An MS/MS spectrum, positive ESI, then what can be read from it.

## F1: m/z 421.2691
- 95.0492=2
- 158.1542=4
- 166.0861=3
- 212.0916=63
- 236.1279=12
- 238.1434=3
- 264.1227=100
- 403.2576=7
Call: Tentative composition C23H37N2O5+. Confidence 0.65. Retention time: 1085 s.
Fragment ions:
m/z 403.2576 C23H35N2O4+ (H2O lost)
m/z 264.1227 C14H18NO4+ (C9H19NO lost)
m/z 236.1279 C13H18NO3+ (C10H19NO2 lost)
m/z 212.0916 C10H14NO4+

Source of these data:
MS platform: Q Exactive HF
Study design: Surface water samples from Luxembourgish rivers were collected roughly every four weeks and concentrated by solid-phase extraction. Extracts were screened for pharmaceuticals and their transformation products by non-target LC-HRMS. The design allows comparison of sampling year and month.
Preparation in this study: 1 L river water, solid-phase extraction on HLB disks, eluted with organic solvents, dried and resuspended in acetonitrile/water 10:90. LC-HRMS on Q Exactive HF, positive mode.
Sample metadata: extract: solid-phase extraction (HLB disk), acetonitrile/water 10:90; method: LC-HRMS Q Exactive HF, positive mode; setting: river, Luxembourg monitoring; material: river surface water
Project: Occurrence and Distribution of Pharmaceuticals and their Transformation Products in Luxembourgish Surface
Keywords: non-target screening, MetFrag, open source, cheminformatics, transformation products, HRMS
